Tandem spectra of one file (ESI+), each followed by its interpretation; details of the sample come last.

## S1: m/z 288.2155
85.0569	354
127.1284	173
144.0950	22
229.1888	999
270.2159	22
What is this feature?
The ion is C15H30NO4+. A better scan would help confirm this. Much of the strong signal is not assigned to this ion. Elutes at 636 s.

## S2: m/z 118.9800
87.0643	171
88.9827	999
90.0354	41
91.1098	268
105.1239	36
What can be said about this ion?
Likely inorganic or metal-containing ion. A better scan would help confirm this. Elutes at 638 s.

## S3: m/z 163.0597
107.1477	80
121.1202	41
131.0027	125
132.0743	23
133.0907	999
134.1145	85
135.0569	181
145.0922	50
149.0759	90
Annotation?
Tentative composition C6H11O5+. A better scan would help confirm this. Much of the strong signal is not assigned to this ion. Elutes at 647 s.

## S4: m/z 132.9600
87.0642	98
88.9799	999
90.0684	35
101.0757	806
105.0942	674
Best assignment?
Likely inorganic or metal-containing ion. Elutes at 679 s.

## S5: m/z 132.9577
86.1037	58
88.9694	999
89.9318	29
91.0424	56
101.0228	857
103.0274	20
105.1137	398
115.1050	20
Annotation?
Likely inorganic or metal-containing ion. A better scan would help confirm this. Elutes at 686 s.

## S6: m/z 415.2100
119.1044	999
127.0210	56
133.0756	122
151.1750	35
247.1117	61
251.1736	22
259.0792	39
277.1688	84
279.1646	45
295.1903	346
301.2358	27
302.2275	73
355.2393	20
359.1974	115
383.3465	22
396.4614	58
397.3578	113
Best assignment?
Tentative composition C24H31O6+. A better scan would help confirm this. Much of the strong signal is not assigned to this ion. Elutes at 696 s.

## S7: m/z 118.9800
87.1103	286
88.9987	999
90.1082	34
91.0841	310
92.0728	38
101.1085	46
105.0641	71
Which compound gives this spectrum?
Likely inorganic or metal-containing ion. A better scan would help confirm this. Elutes at 698 s.

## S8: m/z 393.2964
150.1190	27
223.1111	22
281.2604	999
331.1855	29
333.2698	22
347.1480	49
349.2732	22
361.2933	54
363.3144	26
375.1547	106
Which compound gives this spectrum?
Tentative composition C22H42NaO4+. This ion alone may not settle the call. Much of the strong signal is not assigned to this ion. Elutes at 700 s.

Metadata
Organism: Homo sapiens
MS platform: LTQ Orbitrap Velos (Thermo Scientific)
Material: maternal plasma
Project: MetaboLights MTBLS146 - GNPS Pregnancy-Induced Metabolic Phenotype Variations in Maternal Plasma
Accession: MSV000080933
